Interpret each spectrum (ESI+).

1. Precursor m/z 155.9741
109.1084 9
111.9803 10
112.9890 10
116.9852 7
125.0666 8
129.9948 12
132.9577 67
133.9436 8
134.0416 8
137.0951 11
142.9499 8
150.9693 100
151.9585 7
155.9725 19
Likely inorganic or metal-containing ion. (p = 0.80). Eluted at 1.5 min.

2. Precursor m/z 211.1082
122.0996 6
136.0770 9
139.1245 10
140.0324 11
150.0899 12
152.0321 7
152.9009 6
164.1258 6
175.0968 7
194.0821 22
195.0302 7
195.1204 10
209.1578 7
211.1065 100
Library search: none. Formula: undetermined. Mass differences fit NH3 to 194.0821, C2H5NO2 to 136.0770. Eluted at 1.9 min.

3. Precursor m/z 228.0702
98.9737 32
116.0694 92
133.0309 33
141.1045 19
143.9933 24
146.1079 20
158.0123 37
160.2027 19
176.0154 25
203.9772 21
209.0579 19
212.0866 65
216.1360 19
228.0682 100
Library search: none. Formula: undetermined. Eluted at 1.7 min.

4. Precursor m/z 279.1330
109.1046 10
116.0696 31 C5H10NO2+
116.1264 11
117.0725 13
133.0626 9
136.0751 100 C8H10NO+
151.1105 8
160.0472 7
203.1226 9
233.1484 7
236.0977 8
262.1078 17 C14H16NO4+ (loss of NH3)
263.1022 12 C13H15N2O4+ (loss of CH4)
279.1341 53 precursor
Ion C14H19N2O4+, likely [M+H]+ of C14H18N2O4; structure open. A better scan would help confirm this. (p = 0.76). Eluted at 1.8 min.

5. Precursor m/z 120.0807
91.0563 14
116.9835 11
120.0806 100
The ion is C8H10N+. A better scan would help confirm this. Eluted at 0.6 min.

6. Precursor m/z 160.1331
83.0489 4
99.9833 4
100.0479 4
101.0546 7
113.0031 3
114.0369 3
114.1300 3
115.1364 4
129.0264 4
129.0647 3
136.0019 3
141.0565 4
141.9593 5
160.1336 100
Best ion formula, uncertain: C8H18NO2+. Eluted at 0.3 min.

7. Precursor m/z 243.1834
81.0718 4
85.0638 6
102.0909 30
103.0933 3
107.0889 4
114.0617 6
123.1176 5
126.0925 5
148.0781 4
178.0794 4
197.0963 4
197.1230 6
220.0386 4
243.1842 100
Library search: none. Formula: undetermined. Eluted at 1.9 min.

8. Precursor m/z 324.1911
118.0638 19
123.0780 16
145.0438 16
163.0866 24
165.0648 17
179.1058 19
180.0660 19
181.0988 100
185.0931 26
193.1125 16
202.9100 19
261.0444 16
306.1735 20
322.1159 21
Best ion formula, uncertain: C16H26N3O4+. A better scan would help confirm this. Eluted at 2.3 min.

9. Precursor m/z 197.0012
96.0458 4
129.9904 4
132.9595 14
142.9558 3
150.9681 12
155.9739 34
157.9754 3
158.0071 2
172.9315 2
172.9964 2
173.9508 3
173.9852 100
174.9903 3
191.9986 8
Likely inorganic or metal-containing ion. (p = 0.80). Eluted at 0.6 min.

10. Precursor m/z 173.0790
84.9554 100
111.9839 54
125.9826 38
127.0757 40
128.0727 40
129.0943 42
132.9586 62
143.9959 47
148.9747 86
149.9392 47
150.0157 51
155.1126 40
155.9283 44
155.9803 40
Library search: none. Formula: undetermined. Eluted at 0.4 min.

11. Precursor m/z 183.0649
97.9671 7
113.9619 11
123.0421 12
129.9773 8
137.0588 69 C8H9O2+ (loss of CH2O2)
138.0559 12
148.0584 10
158.9744 11
159.9707 58
165.0541 100 C9H9O3+ (loss of H2O)
166.0585 15
169.0612 9
179.0339 7
183.0647 38 precursor
Best ion formula, uncertain: C9H11O4+. A better scan would help confirm this. (p = 0.90). Eluted at 1.9 min.
Structure candidates for C9H10O4 [M+H]+, most likely first: 3,5-Dihydroxyphenylpropionoic acid, O=C(O)CCc1cc(O)cc(O)c1 0.32; Dihydrocaffeic acid, O=C(O)CCc1ccc(O)c(O)c1 0.10; something else 0.58

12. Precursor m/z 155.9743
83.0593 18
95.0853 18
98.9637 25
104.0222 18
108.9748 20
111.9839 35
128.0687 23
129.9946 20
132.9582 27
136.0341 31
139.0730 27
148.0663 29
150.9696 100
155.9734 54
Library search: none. Formula: undetermined. Mass differences fit CO2 to 111.9839. Eluted at 0.4 min.

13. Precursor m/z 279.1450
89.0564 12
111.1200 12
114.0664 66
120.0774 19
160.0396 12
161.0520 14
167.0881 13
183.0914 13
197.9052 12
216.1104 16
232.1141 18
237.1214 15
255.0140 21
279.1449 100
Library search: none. Formula: undetermined. By mass alone: 114.0664 C4H8N3O+. Eluted at 2.0 min.

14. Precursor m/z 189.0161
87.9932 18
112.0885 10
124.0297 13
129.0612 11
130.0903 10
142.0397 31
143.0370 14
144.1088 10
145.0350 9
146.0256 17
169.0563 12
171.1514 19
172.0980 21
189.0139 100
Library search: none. Formula: undetermined. Eluted at 0.3 min.

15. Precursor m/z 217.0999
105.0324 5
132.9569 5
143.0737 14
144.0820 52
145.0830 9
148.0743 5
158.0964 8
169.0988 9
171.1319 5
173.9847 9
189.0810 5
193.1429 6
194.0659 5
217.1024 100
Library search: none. Formula: undetermined. Eluted at 2.0 min.

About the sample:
Organism or sample type: Mus musculus
Mass spectrometer: Bruker impact HD (Q-TOF)
Preparation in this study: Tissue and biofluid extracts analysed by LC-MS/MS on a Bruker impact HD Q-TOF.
Time: embryonic day 17.5
Study: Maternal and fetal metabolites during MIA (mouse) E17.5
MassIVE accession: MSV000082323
